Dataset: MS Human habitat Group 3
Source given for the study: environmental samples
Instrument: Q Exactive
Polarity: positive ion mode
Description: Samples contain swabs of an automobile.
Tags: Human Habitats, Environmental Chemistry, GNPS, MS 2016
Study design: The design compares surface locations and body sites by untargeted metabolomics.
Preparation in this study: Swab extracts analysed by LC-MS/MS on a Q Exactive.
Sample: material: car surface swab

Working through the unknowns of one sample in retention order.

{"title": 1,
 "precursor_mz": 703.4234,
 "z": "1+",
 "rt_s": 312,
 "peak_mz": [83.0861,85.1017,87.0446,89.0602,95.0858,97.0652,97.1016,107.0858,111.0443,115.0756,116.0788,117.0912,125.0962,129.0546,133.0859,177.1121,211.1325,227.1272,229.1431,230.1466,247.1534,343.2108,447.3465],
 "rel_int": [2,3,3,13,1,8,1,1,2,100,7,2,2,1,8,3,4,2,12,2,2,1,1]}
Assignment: Fragments with one fitting formula: 133.0859 C6H13O3+, 115.0756 C6H11O2+, 97.0652 C6H9O+, 89.0602 C4H9O2+. Candidate ion formulas, none certain: C40H63O8S+, score 0.18; C36H63O13+, score 0.17.

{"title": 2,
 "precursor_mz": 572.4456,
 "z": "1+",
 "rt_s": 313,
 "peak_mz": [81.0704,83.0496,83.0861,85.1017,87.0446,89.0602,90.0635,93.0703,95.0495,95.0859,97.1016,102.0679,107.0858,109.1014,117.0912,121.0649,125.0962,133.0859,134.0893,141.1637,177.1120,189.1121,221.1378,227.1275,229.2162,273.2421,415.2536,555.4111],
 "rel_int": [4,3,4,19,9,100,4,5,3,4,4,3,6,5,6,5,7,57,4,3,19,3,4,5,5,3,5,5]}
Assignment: Fragments with one fitting formula: 133.0859 C6H13O3+, 121.0649 C8H9O+, 117.0912 C6H13O2+, 109.1014 C8H13+, 107.0858 C8H11+, 89.0602 C4H9O2+, 87.0446 C4H7O2+, 85.1017 C6H13+.

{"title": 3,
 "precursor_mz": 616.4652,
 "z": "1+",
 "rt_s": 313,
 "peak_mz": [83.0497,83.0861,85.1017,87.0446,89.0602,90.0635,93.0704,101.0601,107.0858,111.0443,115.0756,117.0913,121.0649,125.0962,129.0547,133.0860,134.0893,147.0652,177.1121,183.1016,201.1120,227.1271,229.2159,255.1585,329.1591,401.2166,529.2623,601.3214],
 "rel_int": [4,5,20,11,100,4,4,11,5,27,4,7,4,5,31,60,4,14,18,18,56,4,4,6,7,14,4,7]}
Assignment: Ion C30H66NO11+, likely [M+NH4]+ of C30H62O11; structure open. A better scan would help confirm this. Estimated probability 0.82.
Candidates for C30H62O11 [M+NH4]+, with the chance of each: 48% CCCCCCCCCCOCCOCCOCCOCCOCCOCCOCCOCCOCCOCCO; 52% other
Peaks: 329.1591 C16H25O7+; 255.1585 C14H23O4+; 229.2159 C14H29O2+; 201.1120 C10H17O4+; 183.1016 C10H15O3+; 177.1121 C8H17O4+; 147.0652 C6H11O4+; 133.0860 C6H13O3+; 129.0547 C6H9O3+; 121.0649 C8H9O+; 117.0913 C6H13O2+; 115.0756 C6H11O2+; 111.0443 C6H7O2+; 107.0858 C8H11+; 101.0601 C5H9O2+; 89.0602 C4H9O2+; 87.0446 C4H7O2+; 85.1017 C6H13+; 83.0861 C6H11+

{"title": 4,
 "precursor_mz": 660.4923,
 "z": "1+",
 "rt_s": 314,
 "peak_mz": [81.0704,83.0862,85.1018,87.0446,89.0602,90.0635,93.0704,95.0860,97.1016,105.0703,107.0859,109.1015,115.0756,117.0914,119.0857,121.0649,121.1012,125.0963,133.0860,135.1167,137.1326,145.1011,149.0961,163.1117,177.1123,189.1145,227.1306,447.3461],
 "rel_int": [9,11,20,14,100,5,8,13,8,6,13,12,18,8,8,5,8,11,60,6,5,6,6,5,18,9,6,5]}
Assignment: Fragments with one fitting formula: 163.1117 C11H15O+, 149.0961 C10H13O+, 145.1011 C11H13+, 137.1326 C10H17+, 135.1167 C10H15+, 133.0860 C6H13O3+, 121.1012 C9H13+, 121.0649 C8H9O+, 119.0857 C9H11+, 117.0914 C6H13O2+, 115.0756 C6H11O2+, 109.1015 C8H13+, 107.0859 C8H11+, 105.0703 C8H9+, 97.1016 C7H13+, 95.0860 C7H11+, 93.0704 C7H9+, 89.0602 C4H9O2+, 87.0446 C4H7O2+, 85.1018 C6H13+, 83.0862 C6H11+, 81.0704 C6H9+.

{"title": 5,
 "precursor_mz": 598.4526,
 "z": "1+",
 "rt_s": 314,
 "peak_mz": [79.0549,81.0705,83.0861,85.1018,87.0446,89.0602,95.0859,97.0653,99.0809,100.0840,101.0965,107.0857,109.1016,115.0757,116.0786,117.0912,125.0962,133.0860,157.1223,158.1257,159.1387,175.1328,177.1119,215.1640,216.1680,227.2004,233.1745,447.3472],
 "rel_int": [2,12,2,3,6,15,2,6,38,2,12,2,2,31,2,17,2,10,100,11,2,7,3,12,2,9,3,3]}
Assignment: Ion C30H64NO10+, likely [M+NH4]+ of C30H60O10; structure open. Class: Organooxygen compounds. Estimated probability 0.89.
Candidates for C30H60O10 [M+NH4]+, with the chance of each: 16% C=CCOCC(C)OCC(C)OCC(C)OCC(C)OCC(C)OCC(C)OCC(C)OCC(C)OCC(C)O (in silico); 4% C=CCOC(C)COC(C)COC(C)COC(C)COC(C)COC(C)COC(C)COC(C)COC(C)CO (in silico); 3% 1,5,9,13,17,21,25,29,33,37-decaoxacyclotetracontane, C1COCCCOCCCOCCCOCCCOCCCOCCCOCCCOCCCOCCCOC1; 77% other
Peaks: 227.2004 C14H27O2+; 215.1640 C12H23O3+; 175.1328 C9H19O3+; 157.1223 C9H17O2+; 133.0860 C6H13O3+; 117.0912 C6H13O2+; 115.0757 C6H11O2+; 101.0965 C6H13O+; 99.0809 C6H11O+; 97.0653 C6H9O+; 89.0602 C4H9O2+; 87.0446 C4H7O2+; 81.0705 C6H9+

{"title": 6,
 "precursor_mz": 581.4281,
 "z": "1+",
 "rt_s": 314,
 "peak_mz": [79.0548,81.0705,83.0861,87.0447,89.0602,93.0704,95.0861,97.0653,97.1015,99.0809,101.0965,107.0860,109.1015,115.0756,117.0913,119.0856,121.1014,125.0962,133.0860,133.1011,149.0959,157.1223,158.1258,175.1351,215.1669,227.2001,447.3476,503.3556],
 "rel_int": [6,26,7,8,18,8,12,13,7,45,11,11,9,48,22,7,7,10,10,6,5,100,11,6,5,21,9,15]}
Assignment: Ion C30H61O10+, likely [M+H]+ of C30H60O10; structure open. Estimated probability 0.78.
Candidates for C30H60O10 [M+H]+, with the chance of each: 6% C=CCOCC(C)OCC(C)OCC(C)OCC(C)OCC(C)OCC(C)OCC(C)OCC(C)OCC(C)O (in silico); 5% 1,5,9,13,17,21,25,29,33,37-decaoxacyclotetracontane, C1COCCCOCCCOCCCOCCCOCCCOCCCOCCCOCCCOCCCOC1; 89% other
Peaks: 447.3476 C28H47O4+; 227.2001 C14H27O2+; 157.1223 C9H17O2+; 149.0959 C10H13O+; 133.1011 C10H13+; 133.0860 C6H13O3+; 121.1014 C9H13+; 119.0856 C9H11+; 117.0913 C6H13O2+; 115.0756 C6H11O2+; 109.1015 C8H13+; 107.0860 C8H11+; 101.0965 C6H13O+; 99.0809 C6H11O+; 97.1015 C7H13+; 97.0653 C6H9O+; 95.0861 C7H11+; 93.0704 C7H9+; 89.0602 C4H9O2+; 87.0447 C4H7O2+; 83.0861 C6H11+; 81.0705 C6H9+; 79.0548 C6H7+

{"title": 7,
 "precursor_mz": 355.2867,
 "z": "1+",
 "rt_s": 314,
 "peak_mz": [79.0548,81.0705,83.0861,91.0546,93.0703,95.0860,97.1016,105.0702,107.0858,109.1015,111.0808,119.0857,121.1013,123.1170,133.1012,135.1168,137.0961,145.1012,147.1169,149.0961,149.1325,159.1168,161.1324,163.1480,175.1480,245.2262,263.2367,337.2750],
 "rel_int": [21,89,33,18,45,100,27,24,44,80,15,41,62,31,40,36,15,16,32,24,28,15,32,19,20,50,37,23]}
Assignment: Fragments with one fitting formula: 163.1480 C12H19+, 149.1325 C11H17+, 149.0961 C10H13O+, 147.1169 C11H15+, 145.1012 C11H13+, 137.0961 C9H13O+, 135.1168 C10H15+, 133.1012 C10H13+, 123.1170 C9H15+, 121.1013 C9H13+, 119.0857 C9H11+, 111.0808 C7H11O+, 109.1015 C8H13+, 107.0858 C8H11+, 105.0702 C8H9+, 97.1016 C7H13+, 95.0860 C7H11+, 93.0703 C7H9+, 91.0546 C7H7+, 83.0861 C6H11+, 81.0705 C6H9+, 79.0548 C6H7+.

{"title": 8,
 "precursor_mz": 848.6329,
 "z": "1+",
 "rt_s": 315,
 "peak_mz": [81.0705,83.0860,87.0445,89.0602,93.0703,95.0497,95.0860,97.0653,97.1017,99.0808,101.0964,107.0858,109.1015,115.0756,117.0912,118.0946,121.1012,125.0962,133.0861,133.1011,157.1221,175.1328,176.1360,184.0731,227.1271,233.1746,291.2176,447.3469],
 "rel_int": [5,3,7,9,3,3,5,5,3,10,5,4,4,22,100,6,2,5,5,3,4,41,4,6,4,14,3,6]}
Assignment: Tentative composition C42H90NO15+. This ion alone may not settle the call. Estimated probability 0.74.
Peaks: 447.3469 C28H47O4+; 233.1746 C12H25O4+; 175.1328 C9H19O3+; 157.1221 C9H17O2+; 133.0861 C6H13O3+; 117.0912 C6H13O2+; 115.0756 C6H11O2+; 101.0964 C6H13O+; 99.0808 C6H11O+; 97.0653 C6H9O+; 95.0860 C7H11+; 89.0602 C4H9O2+; 87.0445 C4H7O2+; 81.0705 C6H9+
